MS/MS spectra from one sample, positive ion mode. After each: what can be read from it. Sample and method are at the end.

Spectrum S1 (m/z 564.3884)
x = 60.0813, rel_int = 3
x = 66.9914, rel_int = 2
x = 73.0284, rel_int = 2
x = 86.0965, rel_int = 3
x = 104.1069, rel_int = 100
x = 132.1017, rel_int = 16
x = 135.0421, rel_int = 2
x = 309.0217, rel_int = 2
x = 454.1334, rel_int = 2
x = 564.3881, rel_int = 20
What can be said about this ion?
Low-mass fragments fit 132.1017 C6H14NO2+, 104.1069 C5H14NO+. Possible markers: 104.1069 (choline). Formula: undetermined. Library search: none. Eluted at 391 s.

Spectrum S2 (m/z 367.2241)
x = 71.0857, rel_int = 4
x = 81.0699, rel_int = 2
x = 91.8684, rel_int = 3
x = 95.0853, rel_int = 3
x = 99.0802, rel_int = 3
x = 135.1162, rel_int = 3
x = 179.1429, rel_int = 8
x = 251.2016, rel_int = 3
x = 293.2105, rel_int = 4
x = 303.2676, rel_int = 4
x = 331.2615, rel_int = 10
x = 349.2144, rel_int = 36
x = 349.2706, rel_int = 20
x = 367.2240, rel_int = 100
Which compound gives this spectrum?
Tentative composition C22H32NaO3+. This scan alone may not settle the call. Eluted at 392 s.
Annotated peaks: 71.0857: C5H11+; 81.0699: C6H9+; 95.0853: C7H11+; 99.0802: C6H11O+; 135.1162: C10H15+; 179.1429: C12H19O+; 293.2105: C18H29O3+ (loss of C4H3Na); 349.2144: C22H30NaO2+ (loss of H2O); 367.2240: precursor

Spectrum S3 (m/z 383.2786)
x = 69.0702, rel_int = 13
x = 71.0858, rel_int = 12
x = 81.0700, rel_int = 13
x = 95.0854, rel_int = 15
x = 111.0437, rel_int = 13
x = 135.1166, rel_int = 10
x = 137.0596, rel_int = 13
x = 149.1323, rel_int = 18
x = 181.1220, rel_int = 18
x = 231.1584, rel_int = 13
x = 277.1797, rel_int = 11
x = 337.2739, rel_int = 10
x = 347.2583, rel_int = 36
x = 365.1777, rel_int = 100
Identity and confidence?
Tentative composition C22H39O5+. Eluted at 395 s.
Annotated peaks: 69.0702: C5H9+; 71.0858: C5H11+; 81.0700: C6H9+; 95.0854: C7H11+; 111.0437: C6H7O2+; 135.1166: C10H15+; 137.0596: C8H9O2+; 149.1323: C11H17+; 181.1220: C11H17O2+; 231.1584: C12H23O4+; 337.2739: C21H37O3+ (loss of CH2O2); 347.2583: C22H35O3+ (loss of 2 H2O)

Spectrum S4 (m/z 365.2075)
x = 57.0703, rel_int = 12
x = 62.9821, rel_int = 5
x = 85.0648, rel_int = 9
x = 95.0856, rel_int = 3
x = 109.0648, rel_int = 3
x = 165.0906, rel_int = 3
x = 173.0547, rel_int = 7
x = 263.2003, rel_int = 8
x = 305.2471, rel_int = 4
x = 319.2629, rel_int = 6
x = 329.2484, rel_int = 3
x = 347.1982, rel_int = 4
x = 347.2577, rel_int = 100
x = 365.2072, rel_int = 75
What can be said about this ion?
Low-mass fragments fit 85.0648 C5H9O+, 57.0703 C4H9+. Formula: undetermined. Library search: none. Eluted at 395 s.

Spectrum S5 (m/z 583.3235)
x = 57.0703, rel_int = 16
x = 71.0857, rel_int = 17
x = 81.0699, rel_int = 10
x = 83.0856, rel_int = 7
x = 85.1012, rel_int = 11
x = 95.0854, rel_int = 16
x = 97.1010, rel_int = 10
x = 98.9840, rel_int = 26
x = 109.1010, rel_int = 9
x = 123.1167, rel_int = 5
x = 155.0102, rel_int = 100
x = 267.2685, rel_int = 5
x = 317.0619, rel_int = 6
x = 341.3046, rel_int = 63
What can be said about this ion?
Probably LPI 18:0, C27H53O12P, as [M+H-H2O]+. Eluted at 399 s.
Annotated peaks: 57.0703: C4H9+; 71.0857: C5H11+; 81.0699: C6H9+; 83.0856: C6H11+; 85.1012: C6H13+; 95.0854: C7H11+; 97.1010: C7H13+; 98.9840: H4O4P+; 109.1010: C8H13+; 123.1167: C9H15+; 155.0102: C3H8O5P+; 267.2685: C18H35O+; 341.3046: C21H41O3+

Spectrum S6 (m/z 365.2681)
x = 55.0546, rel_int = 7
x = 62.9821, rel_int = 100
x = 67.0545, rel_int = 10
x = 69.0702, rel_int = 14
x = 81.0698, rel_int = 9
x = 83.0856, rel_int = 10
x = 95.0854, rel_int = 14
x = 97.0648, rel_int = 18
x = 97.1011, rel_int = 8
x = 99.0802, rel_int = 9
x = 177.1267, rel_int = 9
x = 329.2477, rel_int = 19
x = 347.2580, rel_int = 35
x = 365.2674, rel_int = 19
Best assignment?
The ion is C22H37O4+. Eluted at 401 s.
Annotated peaks: 55.0546: C4H7+; 67.0545: C5H7+; 69.0702: C5H9+; 81.0698: C6H9+; 83.0856: C6H11+; 95.0854: C7H11+; 97.0648: C6H9O+; 97.1011: C7H13+; 99.0802: C6H11O+; 177.1267: C12H17O+; 329.2477: C22H33O2+ (loss of 2 H2O); 347.2580: C22H35O3+ (loss of H2O); 365.2674: precursor

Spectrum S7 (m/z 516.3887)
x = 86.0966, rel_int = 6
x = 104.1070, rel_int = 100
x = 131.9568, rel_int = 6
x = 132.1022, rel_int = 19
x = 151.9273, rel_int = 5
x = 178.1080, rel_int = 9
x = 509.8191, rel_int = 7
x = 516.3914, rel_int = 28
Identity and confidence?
Tentatively LDGCC 18:1, CCCCCCCCC=CCCCCCCCC(=O)OCC(O)COC(OCC[N+](C)(C)C)C(=O)[O-] or a related isomer (C28H53NO7, [M+H]+). Eluted at 401 s.
Annotated peaks: 86.0966: C5H12N+; 104.1070: C5H14NO+; 132.1022: C6H14NO2+; 178.1080: C7H16NO4+; 516.3914: precursor
Candidates for C28H53NO7 [M+H]+, with the chance of each: LDGCC 18:1, CCCCCCCCC=CCCCCCCCC(=O)OCC(O)COC(OCC[N+](C)(C)C)C(=O)[O-] 0.63; something else 0.37

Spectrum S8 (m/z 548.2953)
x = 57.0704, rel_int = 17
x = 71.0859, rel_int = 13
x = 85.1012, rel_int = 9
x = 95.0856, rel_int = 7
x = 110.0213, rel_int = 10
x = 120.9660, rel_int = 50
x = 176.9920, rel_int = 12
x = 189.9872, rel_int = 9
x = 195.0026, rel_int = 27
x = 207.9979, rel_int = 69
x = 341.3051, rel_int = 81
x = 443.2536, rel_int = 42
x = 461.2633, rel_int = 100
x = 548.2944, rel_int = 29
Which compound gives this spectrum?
A weak lead: LPS 18:0, C24H48NO9P, [M+Na]+. Eluted at 405 s.
Annotated peaks: 57.0704: C4H9+; 71.0859: C5H11+; 85.1012: C6H13+; 95.0856: C7H11+; 110.0213: C3H5NNaO2+; 176.9920: C3H7NaO5P+; 189.9872: C3H6NNaO5P+; 195.0026: C3H9NaO6P+; 207.9979: C3H8NNaO6P+; 341.3051: C21H41O3+; 443.2536: C21H41NaO6P+; 461.2633: C21H43NaO7P+ (loss of C3H5NO2); 548.2944: precursor

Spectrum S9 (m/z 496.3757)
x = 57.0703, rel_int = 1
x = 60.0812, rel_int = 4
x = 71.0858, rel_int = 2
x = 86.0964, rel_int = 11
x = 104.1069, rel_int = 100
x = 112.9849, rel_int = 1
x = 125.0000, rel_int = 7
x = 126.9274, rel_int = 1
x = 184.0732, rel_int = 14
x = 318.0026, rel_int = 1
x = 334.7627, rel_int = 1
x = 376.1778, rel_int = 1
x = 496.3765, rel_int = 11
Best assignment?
Probably LPC O-17:0, C25H54NO6P, as [M+H]+. Eluted at 408 s.
Annotated peaks: 86.0964: C5H12N+; 104.1069: C5H14NO+; 125.0000: C2H6O4P+; 184.0732: C5H15NO4P+; 496.3765: precursor

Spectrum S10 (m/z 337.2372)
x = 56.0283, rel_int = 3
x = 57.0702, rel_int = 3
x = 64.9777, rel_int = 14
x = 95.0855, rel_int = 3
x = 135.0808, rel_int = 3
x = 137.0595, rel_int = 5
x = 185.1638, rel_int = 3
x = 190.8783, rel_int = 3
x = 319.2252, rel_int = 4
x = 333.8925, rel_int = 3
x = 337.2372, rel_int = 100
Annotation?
The ion is C20H33O4+. Eluted at 410 s.

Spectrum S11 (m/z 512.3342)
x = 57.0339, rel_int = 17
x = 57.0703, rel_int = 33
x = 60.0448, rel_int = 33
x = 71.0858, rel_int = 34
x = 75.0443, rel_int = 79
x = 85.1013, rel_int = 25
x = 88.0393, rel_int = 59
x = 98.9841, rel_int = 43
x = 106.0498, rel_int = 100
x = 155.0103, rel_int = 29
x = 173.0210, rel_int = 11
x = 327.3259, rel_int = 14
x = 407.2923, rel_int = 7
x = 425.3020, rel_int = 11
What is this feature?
Probably LPS O-18:0, C24H50NO8P, as [M+H]+. Eluted at 413 s.
Annotated peaks: 57.0339: C3H5O+; 57.0703: C4H9+; 60.0448: C2H6NO+; 71.0858: C5H11+; 75.0443: C3H7O2+; 85.1013: C6H13+; 88.0393: C3H6NO2+; 98.9841: H4O4P+; 106.0498: C3H8NO3+; 155.0103: C3H8O5P+; 173.0210: C3H10O6P+; 327.3259: C21H43O2+; 407.2923: C21H44O5P+; 425.3020: C21H46O6P+ (loss of C3H5NO2)

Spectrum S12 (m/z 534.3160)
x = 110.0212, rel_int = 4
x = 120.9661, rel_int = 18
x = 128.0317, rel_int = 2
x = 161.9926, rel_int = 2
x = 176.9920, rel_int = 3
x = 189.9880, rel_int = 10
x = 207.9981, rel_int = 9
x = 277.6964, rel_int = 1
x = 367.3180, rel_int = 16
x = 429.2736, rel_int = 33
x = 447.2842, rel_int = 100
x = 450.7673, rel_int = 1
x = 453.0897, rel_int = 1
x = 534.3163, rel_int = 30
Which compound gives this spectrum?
Probably LPS O-18:0, C24H50NO8P, as [M+Na]+. Eluted at 414 s.
Annotated peaks: 110.0212: C3H5NNaO2+; 189.9880: C3H6NNaO5P+; 207.9981: C3H8NNaO6P+; 367.3180: C21H44NaO3+; 429.2736: C21H43NaO5P+; 447.2842: C21H45NaO6P+ (loss of C3H5NO2); 534.3163: precursor

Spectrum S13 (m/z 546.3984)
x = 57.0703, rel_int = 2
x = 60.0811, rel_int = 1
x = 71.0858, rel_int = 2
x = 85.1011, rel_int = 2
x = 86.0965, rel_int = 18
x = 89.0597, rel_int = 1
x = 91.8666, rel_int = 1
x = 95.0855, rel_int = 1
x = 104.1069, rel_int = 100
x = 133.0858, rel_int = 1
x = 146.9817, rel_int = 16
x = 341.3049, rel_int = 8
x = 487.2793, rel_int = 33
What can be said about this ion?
Tentative composition C29H56NO8+. This scan alone may not settle the call. Eluted at 417 s.
Annotated peaks: 341.3049: C21H41O3+

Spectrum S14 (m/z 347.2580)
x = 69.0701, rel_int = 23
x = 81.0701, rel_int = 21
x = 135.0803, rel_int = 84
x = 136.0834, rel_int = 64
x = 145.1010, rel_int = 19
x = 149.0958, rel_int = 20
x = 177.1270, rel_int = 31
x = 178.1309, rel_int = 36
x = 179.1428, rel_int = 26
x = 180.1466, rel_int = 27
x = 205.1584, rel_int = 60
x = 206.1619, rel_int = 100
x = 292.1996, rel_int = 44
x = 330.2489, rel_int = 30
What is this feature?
Tentative composition C22H35O3+. Much of the strong signal is not assigned to this ion. Eluted at 418 s.

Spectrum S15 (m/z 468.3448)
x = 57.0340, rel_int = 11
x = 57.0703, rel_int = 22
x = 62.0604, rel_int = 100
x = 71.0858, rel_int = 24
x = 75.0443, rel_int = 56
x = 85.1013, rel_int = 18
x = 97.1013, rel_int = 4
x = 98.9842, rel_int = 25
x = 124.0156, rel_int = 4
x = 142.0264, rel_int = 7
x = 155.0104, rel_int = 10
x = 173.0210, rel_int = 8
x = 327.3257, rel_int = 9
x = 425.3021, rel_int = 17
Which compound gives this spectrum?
Probably LPE O-18:0, C23H50NO6P, as [M+H]+. Eluted at 420 s.
Annotated peaks: 57.0340: C3H5O+; 57.0703: C4H9+; 62.0604: C2H8NO+; 71.0858: C5H11+; 75.0443: C3H7O2+; 85.1013: C6H13+; 98.9842: H4O4P+; 124.0156: C2H7NO3P+; 142.0264: C2H9NO4P+; 155.0104: C3H8O5P+; 173.0210: C3H10O6P+; 327.3257: C21H43O2+; 425.3021: C21H46O6P+ (loss of C2H5N)

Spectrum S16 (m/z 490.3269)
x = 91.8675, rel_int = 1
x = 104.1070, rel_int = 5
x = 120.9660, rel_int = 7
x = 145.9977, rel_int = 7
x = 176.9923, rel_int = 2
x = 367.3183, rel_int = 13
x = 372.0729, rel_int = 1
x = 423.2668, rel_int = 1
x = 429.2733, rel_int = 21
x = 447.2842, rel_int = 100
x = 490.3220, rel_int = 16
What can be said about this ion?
Probably LPE O-18:0, C23H50NO6P, as [M+Na]+. Eluted at 421 s.
Annotated peaks: 104.1070: C5H14NO+; 145.9977: C2H6NNaO3P+; 367.3183: C21H44NaO3+; 429.2733: C21H43NaO5P+ (loss of C2H7NO); 447.2842: C21H45NaO6P+ (loss of C2H5N); 490.3220: precursor

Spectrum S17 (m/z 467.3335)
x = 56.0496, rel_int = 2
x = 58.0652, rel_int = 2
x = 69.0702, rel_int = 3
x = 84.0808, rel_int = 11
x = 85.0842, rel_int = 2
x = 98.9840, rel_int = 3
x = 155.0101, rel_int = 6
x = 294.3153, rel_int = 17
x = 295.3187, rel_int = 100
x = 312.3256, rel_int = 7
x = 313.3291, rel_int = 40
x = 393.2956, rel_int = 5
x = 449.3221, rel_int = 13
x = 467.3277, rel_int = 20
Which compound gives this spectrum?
Mass differences fit H2O to 449.3221. Low-mass fragments fit 84.0808 C5H10N+. Formula: undetermined. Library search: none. Eluted at 421 s.

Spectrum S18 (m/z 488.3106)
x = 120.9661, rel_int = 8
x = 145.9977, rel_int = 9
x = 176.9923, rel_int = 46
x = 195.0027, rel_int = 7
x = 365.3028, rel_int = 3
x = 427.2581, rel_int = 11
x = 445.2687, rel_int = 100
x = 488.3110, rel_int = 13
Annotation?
Probably LPE O-18:1, C23H48NO6P, as [M+Na]+. Eluted at 422 s.
Annotated peaks: 145.9977: C2H6NNaO3P+; 176.9923: C3H7NaO5P+; 195.0027: C3H9NaO6P+; 427.2581: C21H41NaO5P+ (loss of C2H7NO); 445.2687: C21H43NaO6P+ (loss of C2H5N); 488.3110: precursor

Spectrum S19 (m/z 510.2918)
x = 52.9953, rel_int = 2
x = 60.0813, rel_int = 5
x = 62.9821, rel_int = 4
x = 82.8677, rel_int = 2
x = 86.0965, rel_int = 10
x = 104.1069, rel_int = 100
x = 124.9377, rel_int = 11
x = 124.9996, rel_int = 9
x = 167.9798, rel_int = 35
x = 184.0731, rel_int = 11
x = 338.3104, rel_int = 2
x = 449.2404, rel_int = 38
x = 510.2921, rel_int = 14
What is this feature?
Low-mass fragments fit 104.1069 C5H14NO+, 86.0965 C5H12N+, 60.0813 C3H10N+. Possible markers: 104.1069 (choline). Formula: undetermined. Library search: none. Eluted at 425 s.

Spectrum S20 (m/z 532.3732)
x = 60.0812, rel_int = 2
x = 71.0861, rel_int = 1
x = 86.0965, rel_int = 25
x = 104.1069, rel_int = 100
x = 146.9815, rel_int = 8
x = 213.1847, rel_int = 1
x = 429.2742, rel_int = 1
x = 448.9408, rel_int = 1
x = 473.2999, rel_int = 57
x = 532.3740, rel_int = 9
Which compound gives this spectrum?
Probably LPC O-18:0, C26H56NO6P, as [M+Na]+. Eluted at 427 s.
Annotated peaks: 86.0965: C5H12N+; 104.1069: C5H14NO+; 146.9815: C2H5NaO4P+; 473.2999: C23H47NaO6P+ (loss of C3H9N); 532.3740: precursor

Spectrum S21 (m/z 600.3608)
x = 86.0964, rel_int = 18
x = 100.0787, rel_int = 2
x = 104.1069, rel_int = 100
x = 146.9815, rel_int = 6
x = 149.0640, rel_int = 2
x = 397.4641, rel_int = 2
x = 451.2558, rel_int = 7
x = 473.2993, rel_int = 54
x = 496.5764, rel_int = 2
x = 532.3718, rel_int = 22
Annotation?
Low-mass fragments fit 104.1069 C5H14NO+, 86.0964 C5H12N+. Possible markers: 104.1069 (choline), 86.0964 (leucine or isoleucine immonium). Formula: undetermined. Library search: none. Eluted at 429 s.

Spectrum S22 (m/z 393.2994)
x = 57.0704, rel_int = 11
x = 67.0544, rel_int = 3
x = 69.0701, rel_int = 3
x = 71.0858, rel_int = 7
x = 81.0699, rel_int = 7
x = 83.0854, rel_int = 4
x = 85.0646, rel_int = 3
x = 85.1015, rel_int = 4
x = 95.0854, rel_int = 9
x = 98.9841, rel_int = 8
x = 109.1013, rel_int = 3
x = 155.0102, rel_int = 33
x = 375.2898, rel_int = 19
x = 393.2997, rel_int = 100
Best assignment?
Likely formula C24H40O4 ([M+H]+, ion C24H41O4+). This scan alone may not settle the call. Eluted at 430 s.
Annotated peaks: 57.0704: C4H9+; 67.0544: C5H7+; 69.0701: C5H9+; 71.0858: C5H11+; 81.0699: C6H9+; 83.0854: C6H11+; 85.0646: C5H9O+; 85.1015: C6H13+; 95.0854: C7H11+; 109.1013: C8H13+; 375.2898: C24H39O3+ (loss of H2O); 393.2997: precursor

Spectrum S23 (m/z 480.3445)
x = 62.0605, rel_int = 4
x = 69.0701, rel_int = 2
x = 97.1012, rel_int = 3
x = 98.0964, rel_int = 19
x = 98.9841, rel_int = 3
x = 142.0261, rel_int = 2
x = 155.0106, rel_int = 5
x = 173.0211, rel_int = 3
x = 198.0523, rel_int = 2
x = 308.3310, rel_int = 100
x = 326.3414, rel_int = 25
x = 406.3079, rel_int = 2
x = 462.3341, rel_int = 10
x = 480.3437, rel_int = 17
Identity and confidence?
Probably LPE O-19:1, C24H50NO6P, as [M+H]+. Eluted at 435 s.
Annotated peaks: 62.0605: C2H8NO+; 98.0964: C6H12N+; 155.0106: C3H8O5P+; 308.3310: C21H42N+; 326.3414: C21H44NO+; 462.3341: C24H49NO5P+ (loss of H2O); 480.3437: precursor

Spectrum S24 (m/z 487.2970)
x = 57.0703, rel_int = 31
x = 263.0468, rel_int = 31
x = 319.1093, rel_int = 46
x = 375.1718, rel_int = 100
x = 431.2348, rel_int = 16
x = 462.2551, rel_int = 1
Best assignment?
[M+H]+ of C29H43O4P; best candidate, uncertain: CC(C)(C)c1cc2c(c(C(C)(C)C)c1)OP(=O)(O)Oc1c(cc(C(C)(C)C)cc1C(C)(C)C)C2. Eluted at 438 s.
Annotated peaks: 57.0703: C4H9+; 263.0468: C13H12O4P+; 319.1093: C17H20O4P+; 375.1718: C21H28O4P+; 431.2348: C25H36O4P+ (loss of C4H8)
Candidates for C29H43O4P [M+H]+, with the chance of each: CC(C)(C)c1cc2c(c(C(C)(C)C)c1)OP(=O)(O)Oc1c(cc(C(C)(C)C)cc1C(C)(C)C)C2 0.54; CC(C)(C)c1ccc2c(C(C)(C)C)c1Cc1c(C(C)(C)C)ccc(c1C(C)(C)C)OP(=O)(O)O2 0.04; COP1(=O)Oc2c(cc(C(C)(C)C)cc2C(C)(C)C)-c2cc(C(C)(C)C)cc(C(C)(C)C)c2O1 0.04; CC(C)(C)c1cc2c(c(C(C)(C)C)c1)Cc1c(cc(C(C)(C)C)cc1C(C)(C)C)OP(=O)(O)O2 0.04; something else 0.34

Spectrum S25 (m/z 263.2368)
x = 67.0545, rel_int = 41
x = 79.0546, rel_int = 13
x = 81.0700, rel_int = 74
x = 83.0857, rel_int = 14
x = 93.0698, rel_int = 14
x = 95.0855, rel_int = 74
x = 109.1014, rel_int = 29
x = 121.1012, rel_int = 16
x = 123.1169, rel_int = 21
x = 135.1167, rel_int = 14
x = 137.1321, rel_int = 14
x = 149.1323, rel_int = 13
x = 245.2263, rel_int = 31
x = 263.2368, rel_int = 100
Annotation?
The ion is C18H31O+. Eluted at 441 s.
Annotated peaks: 67.0545: C5H7+; 79.0546: C6H7+; 81.0700: C6H9+; 83.0857: C6H11+; 93.0698: C7H9+; 95.0855: C7H11+; 109.1014: C8H13+; 121.1012: C9H13+; 123.1169: C9H15+; 135.1167: C10H15+; 137.1321: C10H17+; 149.1323: C11H17+; 245.2263: C18H29+ (loss of H2O); 263.2368: precursor

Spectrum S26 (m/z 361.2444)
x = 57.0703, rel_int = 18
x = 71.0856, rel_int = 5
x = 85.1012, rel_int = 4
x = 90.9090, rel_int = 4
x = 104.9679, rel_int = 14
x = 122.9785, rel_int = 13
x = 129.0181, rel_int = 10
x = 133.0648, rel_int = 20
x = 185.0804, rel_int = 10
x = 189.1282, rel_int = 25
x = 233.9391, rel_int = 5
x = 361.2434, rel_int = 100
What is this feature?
Low-mass fragments fit 129.0181 C5H5O4+, 85.1012 C6H13+, 71.0856 C5H11+, 57.0703 C4H9+. Formula: undetermined. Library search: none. Eluted at 441 s.

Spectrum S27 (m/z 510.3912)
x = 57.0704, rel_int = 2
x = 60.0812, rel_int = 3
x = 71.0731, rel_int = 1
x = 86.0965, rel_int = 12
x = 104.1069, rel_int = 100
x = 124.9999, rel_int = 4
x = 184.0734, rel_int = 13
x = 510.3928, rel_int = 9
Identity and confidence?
Likely formula C26H56NO6P ([M+H]+, ion C26H57NO6P+). Eluted at 442 s.
Annotated peaks: 86.0965: C5H12N+; 104.1069: C5H14NO+; 184.0734: C5H15NO4P+; 510.3928: precursor

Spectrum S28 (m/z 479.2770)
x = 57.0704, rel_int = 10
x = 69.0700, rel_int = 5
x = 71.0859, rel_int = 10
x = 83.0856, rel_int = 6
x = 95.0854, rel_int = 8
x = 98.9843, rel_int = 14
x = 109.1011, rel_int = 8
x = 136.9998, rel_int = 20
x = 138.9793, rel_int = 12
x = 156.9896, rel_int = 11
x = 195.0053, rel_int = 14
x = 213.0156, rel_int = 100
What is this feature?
Tentative composition C28H40NaO5+. Another ion of the same compound would help confirm this. Eluted at 444 s.
Annotated peaks: 57.0704: C4H9+; 69.0700: C5H9+; 71.0859: C5H11+; 83.0856: C6H11+; 95.0854: C7H11+; 109.1011: C8H13+; 213.0156: C10H6NaO4+

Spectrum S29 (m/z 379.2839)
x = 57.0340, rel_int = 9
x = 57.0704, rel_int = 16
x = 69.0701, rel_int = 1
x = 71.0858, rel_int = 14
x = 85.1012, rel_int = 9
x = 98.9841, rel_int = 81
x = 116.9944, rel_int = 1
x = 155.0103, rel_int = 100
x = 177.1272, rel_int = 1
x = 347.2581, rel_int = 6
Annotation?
The ion is C23H39O4+. This scan alone may not settle the call. Much of the strong signal is not assigned to this ion. Eluted at 445 s.

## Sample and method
Source given for the study: environmental samples
Instrument: Q Exactive
Method: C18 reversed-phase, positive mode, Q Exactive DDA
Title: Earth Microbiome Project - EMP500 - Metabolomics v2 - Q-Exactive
